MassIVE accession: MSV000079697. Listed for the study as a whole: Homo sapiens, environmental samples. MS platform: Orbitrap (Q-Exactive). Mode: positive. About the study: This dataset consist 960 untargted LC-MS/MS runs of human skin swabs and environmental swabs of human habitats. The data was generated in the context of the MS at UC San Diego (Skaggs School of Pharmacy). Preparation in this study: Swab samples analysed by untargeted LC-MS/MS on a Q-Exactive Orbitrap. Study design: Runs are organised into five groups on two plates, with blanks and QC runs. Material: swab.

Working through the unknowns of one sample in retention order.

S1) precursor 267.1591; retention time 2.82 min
>30%: 209.1170 [C12H17O3+ (C3H6O lost)] 245.0694 249.1483 [C15H21O3+ (H2O lost)] 267.1579 [C15H23O4+ precursor]. 5-30%: 81.0705 [C6H9+] 85.0653 [C5H9O+] 93.0703 [C7H9+] 95.0496 [C6H7O+] 95.0859 [C7H11+] 97.0652 [C6H9O+] 99.0444 [C5H7O2+] 101.0601 [C5H9O2+] 107.0858 [C8H11+] 109.0650 [C7H9O+] 111.0807 [C7H11O+] 121.1013 [C9H13+] 123.0806 125.0598 [C7H9O2+] 125.0961 [C8H13O+] 135.0805 [C9H11O+] 139.0752 [C8H11O2+] 141.0909 [C8H13O2+] 145.1010 [C11H13+] 149.0960 [C10H13O+] 163.1116 [C11H15O+] 167.1066 [C10H15O2+] 171.1166 [C13H15+ (C2H8O4 lost)] 173.0959 [C12H13O+ (C3H10O3 lost)] 189.1272 [C13H17O+ (C2H6O3 lost)] 191.1065 [C12H15O2+ (C3H8O2 lost)] 207.1378 [C13H19O2+ (C2H4O2 lost)] 210.1205 227.0587 231.1376 [C15H19O2+ (2 H2O lost)] 250.1517 263.0800.
Interpretation: Likely formula C15H22O4 ([M+H]+, ion C15H23O4+). Estimated probability 0.80.

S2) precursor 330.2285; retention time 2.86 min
>30%: 95.0860 [C7H11+] 99.0445 [C5H7O2+] 125.0962 [C8H13O+] 127.0755 [C7H11O2+] 137.0598 [C8H9O2+] 149.0597 [C9H9O2+] 151.0753 [C9H11O2+] 155.1066 [C9H15O2+] 163.0753 [C10H11O2+] 209.1203 249.1481 [C15H21O3+ (C2H11NO2 lost)] 267.1589 [C15H23O4+ (C2H9NO lost)] 330.2289 [C17H32NO5+ precursor]. 5-30%: 93.0703 [C7H9+] 95.0496 [C6H7O+] 107.0508 107.0860 [C8H11+] 109.0651 [C7H9O+] 111.0820 119.0871 123.0806 135.0806 [C9H11O+] 137.0961 [C9H13O+] 141.0909 [C8H13O2+] 149.0961 [C10H13O+] 151.0391 [C8H7O3+] 165.0910 [C10H13O2+] 167.1067 [C10H15O2+] 189.0908 191.1066 207.1385 223.1365 231.1377 [C15H19O2+ (C2H13NO3 lost)] 268.1631 277.1843 295.1951.
Interpretation: Tentative composition C17H32NO5+. A better scan would help confirm this. Estimated probability 0.63.

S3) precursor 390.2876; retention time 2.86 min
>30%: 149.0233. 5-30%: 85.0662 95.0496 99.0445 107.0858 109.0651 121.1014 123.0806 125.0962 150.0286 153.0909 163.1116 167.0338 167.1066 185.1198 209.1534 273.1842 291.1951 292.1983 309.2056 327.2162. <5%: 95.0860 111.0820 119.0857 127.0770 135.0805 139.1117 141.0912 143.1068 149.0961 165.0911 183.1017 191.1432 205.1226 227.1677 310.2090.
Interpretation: Small ions: 125.0962 C8H13O+, 121.1014 C9H13+, 109.0651 C7H9O+, 107.0858 C8H11+, 99.0445 C5H7O2+, 95.0496 C6H7O+.
